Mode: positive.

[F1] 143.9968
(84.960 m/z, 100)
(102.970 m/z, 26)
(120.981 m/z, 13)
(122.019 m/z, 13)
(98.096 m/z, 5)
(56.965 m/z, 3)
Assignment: Reads as inorganic or metal-containing ion. RT = 0.8 min

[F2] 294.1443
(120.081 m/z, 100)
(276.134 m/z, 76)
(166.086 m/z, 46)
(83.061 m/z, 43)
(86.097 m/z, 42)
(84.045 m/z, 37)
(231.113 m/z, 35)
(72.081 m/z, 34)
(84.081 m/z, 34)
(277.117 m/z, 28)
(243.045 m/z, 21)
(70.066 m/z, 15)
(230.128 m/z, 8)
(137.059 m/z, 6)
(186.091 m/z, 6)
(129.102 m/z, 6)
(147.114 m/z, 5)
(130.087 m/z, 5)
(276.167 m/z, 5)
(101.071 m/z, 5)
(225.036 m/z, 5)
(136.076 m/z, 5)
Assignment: [M+H]+ of C14H19N3O4; a weak lead is Gln-Phe, NC(=O)CCC(N)C(=O)NC(Cc1ccccc1)C(=O)O or something close to it. RT = 0.8 min.
Ranked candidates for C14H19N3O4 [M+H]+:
Gln-Phe, NC(=O)CCC(N)C(=O)NC(Cc1ccccc1)C(=O)O (0.66)
something else (0.34)
Annotated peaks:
m/z 70.066 C4H8N+
m/z 72.081 C4H10N+
m/z 83.061 C4H7N2+
m/z 84.045 C4H6NO+
m/z 84.081 C5H10N+
m/z 86.097 C5H12N+
m/z 101.071 C4H9N2O+
m/z 120.081 C8H10N+
m/z 129.102 C6H13N2O+
m/z 130.087 C6H12NO2+
m/z 136.076 C8H10NO+
m/z 137.059 C8H9O2+
m/z 147.114 C6H15N2O2+
m/z 166.086 C9H12NO2+
m/z 186.091 C12H12NO+
m/z 230.128 C13H16N3O+
m/z 231.113 C13H15N2O2+
m/z 276.134 C14H18N3O3+
m/z 277.117 C14H17N2O4+

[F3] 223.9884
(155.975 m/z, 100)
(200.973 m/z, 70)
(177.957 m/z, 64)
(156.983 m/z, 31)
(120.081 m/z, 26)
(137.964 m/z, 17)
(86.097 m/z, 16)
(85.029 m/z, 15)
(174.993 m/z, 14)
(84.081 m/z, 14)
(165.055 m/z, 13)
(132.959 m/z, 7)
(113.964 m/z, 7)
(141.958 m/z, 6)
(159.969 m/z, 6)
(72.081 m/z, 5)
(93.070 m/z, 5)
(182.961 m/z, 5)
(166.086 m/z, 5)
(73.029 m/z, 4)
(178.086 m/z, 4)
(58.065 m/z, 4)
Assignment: Reads as inorganic or metal-containing ion. RT = 0.9 min

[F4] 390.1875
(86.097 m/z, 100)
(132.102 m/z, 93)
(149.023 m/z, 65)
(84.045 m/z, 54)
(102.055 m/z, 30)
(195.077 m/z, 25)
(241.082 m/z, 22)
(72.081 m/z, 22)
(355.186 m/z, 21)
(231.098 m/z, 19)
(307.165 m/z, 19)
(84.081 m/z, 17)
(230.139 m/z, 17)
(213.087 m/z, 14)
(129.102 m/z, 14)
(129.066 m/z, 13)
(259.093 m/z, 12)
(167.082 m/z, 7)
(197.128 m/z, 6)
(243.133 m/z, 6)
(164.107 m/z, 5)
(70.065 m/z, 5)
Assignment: [M+H]+ of C16H27N3O8; a weak lead is Glu-Glu-Leu, CC(C)CC(NC(=O)C(CCC(=O)O)NC(=O)C(N)CCC(=O)O)C(=O)O or something close to it. RT = 0.9 min.
Ranked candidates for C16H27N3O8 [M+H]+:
Glu-Glu-Leu, CC(C)CC(NC(=O)C(CCC(=O)O)NC(=O)C(N)CCC(=O)O)C(=O)O (0.34)
Glu-Glu-Ile, CCC(C)C(NC(=O)C(CCC(=O)O)NC(=O)C(N)CCC(=O)O)C(=O)O (0.10)
something else (0.56)
Annotated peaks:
m/z 70.065 C4H8N+
m/z 72.081 C4H10N+
m/z 84.045 C4H6NO+
m/z 84.081 C5H10N+
m/z 86.097 C5H12N+
m/z 102.055 C4H8NO2+
m/z 129.066 C5H9N2O2+
m/z 129.102 C6H13N2O+
m/z 132.102 C6H14NO2+
m/z 149.023 C8H5O3+
m/z 164.107 C10H14NO+
m/z 167.082 C8H11N2O2+
m/z 195.077 C9H11N2O3+
m/z 197.128 C10H17N2O2+
m/z 213.087 C9H13N2O4+
m/z 230.139 C11H20NO4+
m/z 231.098 C9H15N2O5+
m/z 241.082 C10H13N2O5+
m/z 259.093 C10H15N2O6+

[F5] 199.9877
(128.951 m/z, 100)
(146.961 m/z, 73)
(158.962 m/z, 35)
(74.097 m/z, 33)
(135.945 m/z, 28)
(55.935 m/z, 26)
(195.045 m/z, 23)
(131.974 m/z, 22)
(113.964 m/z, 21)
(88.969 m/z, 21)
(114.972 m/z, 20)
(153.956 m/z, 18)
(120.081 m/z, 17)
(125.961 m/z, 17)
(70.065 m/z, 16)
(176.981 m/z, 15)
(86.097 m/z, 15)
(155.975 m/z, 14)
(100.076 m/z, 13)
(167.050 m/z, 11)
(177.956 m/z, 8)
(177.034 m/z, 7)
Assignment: Reads as inorganic or metal-containing ion. RT = 0.9 min

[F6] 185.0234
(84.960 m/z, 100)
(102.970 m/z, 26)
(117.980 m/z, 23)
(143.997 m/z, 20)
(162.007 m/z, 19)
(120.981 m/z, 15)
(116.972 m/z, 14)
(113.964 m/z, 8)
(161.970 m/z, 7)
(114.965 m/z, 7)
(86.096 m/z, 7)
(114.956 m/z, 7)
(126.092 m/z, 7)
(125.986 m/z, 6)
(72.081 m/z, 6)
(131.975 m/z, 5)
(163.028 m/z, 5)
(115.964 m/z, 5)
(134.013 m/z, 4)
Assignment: Reads as inorganic or metal-containing ion. RT = 1.0 min

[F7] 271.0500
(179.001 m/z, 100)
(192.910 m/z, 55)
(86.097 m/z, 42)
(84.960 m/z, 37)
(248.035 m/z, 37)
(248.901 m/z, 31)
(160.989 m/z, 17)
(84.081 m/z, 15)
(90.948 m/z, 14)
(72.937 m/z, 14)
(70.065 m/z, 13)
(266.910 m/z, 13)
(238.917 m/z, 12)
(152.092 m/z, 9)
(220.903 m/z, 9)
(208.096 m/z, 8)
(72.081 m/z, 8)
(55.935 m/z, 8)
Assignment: Reads as iron adduct ion (FeC7H20N2O3Cl+). RT = 1.0 min

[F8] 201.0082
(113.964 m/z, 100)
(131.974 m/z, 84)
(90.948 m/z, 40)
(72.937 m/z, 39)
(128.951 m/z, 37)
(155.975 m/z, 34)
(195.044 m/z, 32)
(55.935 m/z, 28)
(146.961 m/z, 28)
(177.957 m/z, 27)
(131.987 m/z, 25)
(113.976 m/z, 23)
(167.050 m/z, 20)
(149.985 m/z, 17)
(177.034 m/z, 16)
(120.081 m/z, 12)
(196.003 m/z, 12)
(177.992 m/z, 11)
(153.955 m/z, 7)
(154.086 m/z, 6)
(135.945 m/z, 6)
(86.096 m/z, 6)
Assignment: Reads as inorganic or metal-containing ion. RT = 1.0 min

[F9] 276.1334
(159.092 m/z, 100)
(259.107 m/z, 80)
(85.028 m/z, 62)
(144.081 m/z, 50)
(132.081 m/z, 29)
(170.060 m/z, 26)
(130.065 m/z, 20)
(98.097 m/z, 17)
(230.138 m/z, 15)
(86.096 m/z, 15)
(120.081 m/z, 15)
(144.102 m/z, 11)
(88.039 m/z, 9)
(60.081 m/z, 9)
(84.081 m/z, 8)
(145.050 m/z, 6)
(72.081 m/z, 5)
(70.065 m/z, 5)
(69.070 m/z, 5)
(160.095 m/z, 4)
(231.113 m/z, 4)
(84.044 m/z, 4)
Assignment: [M+H]+ of C14H17N3O3; a weak lead is tryptophylalanine, CC(NC(=O)C(N)Cc1c[nH]c2ccccc12)C(=O)O or something close to it. This scan alone may not settle the call. RT = 1.0 min.
Ranked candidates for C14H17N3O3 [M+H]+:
tryptophylalanine, CC(NC(=O)C(N)Cc1c[nH]c2ccccc12)C(=O)O (0.55)
Alanyl-tryptophan, CC(N)C(=O)NC(Cc1c[nH]c2ccccc12)C(=O)O (0.03)
something else (0.42)
Annotated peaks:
m/z 60.081 C3H10N+
m/z 69.070 C5H9+
m/z 70.065 C4H8N+
m/z 72.081 C4H10N+
m/z 84.081 C5H10N+
m/z 85.028 C4H5O2+
m/z 86.096 C5H12N+
m/z 88.039 C3H6NO2+
m/z 98.097 C6H12N+
m/z 120.081 C8H10N+
m/z 130.065 C9H8N+
m/z 132.081 C9H10N+
m/z 144.081 C10H10N+
m/z 144.102 C7H14NO2+
m/z 159.092 C10H11N2+
m/z 170.060 C11H8NO+
m/z 231.113 C13H15N2O2+
m/z 259.107 C14H15N2O3+

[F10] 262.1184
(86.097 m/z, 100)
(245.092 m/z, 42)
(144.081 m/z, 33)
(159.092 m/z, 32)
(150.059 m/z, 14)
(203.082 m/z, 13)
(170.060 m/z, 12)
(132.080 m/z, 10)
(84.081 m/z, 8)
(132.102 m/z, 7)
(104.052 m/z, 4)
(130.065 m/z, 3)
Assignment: Likely Trp-gly, NC(Cc1c[nH]c2ccccc12)C(=O)NCC(=O)O or a close isomer (C13H15N3O3, [M+H]+). RT = 1.0 min.
Ranked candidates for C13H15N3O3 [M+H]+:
Trp-gly, NC(Cc1c[nH]c2ccccc12)C(=O)NCC(=O)O (0.78)
something else (0.22)
Annotated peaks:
m/z 84.081 C5H10N+
m/z 86.097 C5H12N+
m/z 132.080 C9H10N+
m/z 144.081 C10H10N+
m/z 159.092 C10H11N2+
m/z 170.060 C11H8NO+
m/z 203.082 C11H11N2O2+
m/z 245.092 C13H13N2O3+

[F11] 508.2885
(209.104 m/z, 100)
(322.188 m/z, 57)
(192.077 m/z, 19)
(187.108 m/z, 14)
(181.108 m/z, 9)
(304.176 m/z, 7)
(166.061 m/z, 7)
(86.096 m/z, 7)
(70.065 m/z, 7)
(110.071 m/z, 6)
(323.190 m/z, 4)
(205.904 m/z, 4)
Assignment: Ion C23H38N7O6+, likely [M+H]+ of C23H37N7O6; structure open. Class: Polypeptides. RT = 1.0 min.
Annotated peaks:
m/z 70.065 C4H8N+
m/z 86.096 C5H12N+
m/z 110.071 C5H8N3+
m/z 166.061 C7H8N3O2+
m/z 187.108 C8H15N2O3+
m/z 192.077 C9H10N3O2+
m/z 209.104 C9H13N4O2+
m/z 322.188 C15H24N5O3+

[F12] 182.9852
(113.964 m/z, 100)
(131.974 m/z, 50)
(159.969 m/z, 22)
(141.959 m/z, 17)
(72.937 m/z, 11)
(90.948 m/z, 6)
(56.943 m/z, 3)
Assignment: Reads as inorganic or metal-containing ion. RT = 1.0 min

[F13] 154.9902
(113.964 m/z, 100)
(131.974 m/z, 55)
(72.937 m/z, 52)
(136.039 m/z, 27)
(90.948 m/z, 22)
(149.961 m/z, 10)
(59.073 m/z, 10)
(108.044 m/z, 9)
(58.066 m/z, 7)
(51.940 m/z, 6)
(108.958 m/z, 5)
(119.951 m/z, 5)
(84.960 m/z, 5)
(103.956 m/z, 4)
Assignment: Reads as inorganic or metal-containing ion. RT = 1.0 min

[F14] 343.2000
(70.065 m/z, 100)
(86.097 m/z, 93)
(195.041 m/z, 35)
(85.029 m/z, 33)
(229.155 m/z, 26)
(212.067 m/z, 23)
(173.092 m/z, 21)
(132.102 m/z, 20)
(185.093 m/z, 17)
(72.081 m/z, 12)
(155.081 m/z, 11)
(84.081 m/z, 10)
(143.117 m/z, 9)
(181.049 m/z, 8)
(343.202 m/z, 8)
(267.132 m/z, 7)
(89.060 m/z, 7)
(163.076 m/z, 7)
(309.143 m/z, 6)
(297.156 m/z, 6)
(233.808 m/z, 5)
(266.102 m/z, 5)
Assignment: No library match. No confident formula. Low-mass fragments fit 173.092 C7H13N2O3+, 155.081 C7H11N2O2+, 143.117 C7H15N2O+, 132.102 C6H14NO2+, 89.060 C4H9O2+, 86.097 C5H12N+, 85.029 C4H5O2+, 84.081 C5H10N+, 72.081 C4H10N+, 70.065 C4H8N+. RT = 1.1 min

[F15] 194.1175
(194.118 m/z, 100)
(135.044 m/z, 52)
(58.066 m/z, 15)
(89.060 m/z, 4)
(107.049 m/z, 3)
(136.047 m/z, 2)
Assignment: Tentatively (4-carboxyphenyl)methyl-trimethylazanium, C[N+](C)(C)Cc1ccc(C(=O)O)cc1 (C11H16NO2, [M]+). RT = 1.1 min.
Ranked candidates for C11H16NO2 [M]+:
(4-carboxyphenyl)methyl-trimethylazanium, C[N+](C)(C)Cc1ccc(C(=O)O)cc1 (0.58)
(3-carboxyphenyl)methyl-trimethylazanium, C[N+](C)(C)Cc1cccc(C(=O)O)c1 (0.06)
something else (0.36)
Annotated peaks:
m/z 58.066 C3H8N+
m/z 107.049 C7H7O+
m/z 135.044 C8H7O2+
m/z 194.118 C11H16NO2+ (precursor)

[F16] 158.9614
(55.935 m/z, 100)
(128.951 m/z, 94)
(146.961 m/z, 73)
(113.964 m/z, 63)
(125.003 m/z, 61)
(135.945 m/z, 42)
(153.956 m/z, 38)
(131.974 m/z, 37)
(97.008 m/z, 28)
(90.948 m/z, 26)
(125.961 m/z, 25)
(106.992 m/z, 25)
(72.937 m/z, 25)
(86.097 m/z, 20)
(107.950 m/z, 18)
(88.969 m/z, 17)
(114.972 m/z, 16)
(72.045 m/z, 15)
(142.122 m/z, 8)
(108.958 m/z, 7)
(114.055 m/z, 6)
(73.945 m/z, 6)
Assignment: Reads as inorganic or metal-containing ion. RT = 1.1 min

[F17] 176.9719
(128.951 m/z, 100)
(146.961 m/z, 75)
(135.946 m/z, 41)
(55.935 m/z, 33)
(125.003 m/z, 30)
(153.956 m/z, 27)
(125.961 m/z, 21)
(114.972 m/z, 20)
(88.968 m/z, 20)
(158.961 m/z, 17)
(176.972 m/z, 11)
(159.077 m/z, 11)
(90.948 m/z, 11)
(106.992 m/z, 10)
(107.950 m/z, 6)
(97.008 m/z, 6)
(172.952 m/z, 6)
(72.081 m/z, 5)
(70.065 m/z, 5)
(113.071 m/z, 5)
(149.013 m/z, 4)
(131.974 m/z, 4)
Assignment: Reads as inorganic or metal-containing ion. RT = 1.1 min

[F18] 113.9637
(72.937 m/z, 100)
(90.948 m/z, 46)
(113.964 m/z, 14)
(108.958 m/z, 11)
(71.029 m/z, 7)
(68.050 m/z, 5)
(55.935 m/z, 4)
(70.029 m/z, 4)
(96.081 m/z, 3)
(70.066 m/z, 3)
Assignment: Reads as iron adduct ion (FeC2H4NO+). RT = 1.1 min

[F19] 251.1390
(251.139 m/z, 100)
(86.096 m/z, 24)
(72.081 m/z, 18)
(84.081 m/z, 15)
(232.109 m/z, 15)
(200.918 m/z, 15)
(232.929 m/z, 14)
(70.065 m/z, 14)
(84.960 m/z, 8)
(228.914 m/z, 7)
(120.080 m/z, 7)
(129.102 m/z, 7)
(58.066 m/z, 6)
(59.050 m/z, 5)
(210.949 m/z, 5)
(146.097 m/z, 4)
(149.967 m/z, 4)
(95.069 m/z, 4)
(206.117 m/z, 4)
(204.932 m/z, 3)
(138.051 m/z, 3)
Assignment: Best ion formula, uncertain: C13H19N2O3+. This ion alone may not settle the call. RT = 1.1 min.
Annotated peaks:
m/z 58.066 C3H8N+
m/z 59.050 C3H7O+
m/z 70.065 C4H8N+
m/z 72.081 C4H10N+
m/z 84.081 C5H10N+
m/z 86.096 C5H12N+
m/z 120.080 C8H10N+
m/z 129.102 C6H13N2O+
m/z 146.097 C10H12N+
m/z 251.139 C13H19N2O3+ (precursor)

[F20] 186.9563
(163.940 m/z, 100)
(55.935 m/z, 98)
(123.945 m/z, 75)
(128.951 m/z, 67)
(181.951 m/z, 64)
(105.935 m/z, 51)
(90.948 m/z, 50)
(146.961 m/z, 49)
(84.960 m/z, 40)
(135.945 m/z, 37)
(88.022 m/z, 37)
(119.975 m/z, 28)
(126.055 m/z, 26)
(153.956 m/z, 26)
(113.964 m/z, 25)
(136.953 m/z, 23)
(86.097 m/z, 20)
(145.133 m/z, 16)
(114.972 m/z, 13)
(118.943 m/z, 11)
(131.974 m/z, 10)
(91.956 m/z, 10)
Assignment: Reads as inorganic or metal-containing ion. RT = 1.1 min

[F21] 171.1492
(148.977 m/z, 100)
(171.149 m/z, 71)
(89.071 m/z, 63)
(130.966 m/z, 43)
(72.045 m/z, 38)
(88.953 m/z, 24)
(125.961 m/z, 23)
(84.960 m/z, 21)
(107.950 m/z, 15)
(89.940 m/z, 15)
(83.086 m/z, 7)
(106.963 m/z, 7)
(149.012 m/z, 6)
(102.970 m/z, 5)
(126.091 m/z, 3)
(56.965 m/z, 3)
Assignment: Best ion formula, uncertain: C9H19N2O+. Some main peaks are unassigned, so the spectrum may be mixed. RT = 1.1 min

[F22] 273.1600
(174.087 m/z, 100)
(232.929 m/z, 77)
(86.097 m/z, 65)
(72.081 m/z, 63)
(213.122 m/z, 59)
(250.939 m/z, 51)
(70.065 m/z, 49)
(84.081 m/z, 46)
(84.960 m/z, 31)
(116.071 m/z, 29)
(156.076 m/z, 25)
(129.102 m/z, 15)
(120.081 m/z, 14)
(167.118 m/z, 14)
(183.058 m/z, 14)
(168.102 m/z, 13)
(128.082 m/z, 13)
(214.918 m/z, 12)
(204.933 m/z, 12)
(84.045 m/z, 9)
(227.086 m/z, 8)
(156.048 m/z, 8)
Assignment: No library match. No confident formula. Low-mass fragments fit 168.102 C9H14NO2+, 167.118 C9H15N2O+, 129.102 C6H13N2O+, 120.081 C8H10N+, 116.071 C5H10NO2+, 86.097 C5H12N+, 84.081 C5H10N+, 84.045 C4H6NO+, 72.081 C4H10N+, 70.065 C4H8N+. RT = 1.2 min

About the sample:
Species: Homo sapiens
Instrument: Q Exactive
Preparation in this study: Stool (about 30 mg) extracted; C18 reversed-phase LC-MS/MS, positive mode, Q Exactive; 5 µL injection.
Material: feces
Method: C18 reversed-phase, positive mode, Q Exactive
Clinical group: inflammatory bowel disease
Data set: SEED - Hyperbaric
Tags: stool
Repository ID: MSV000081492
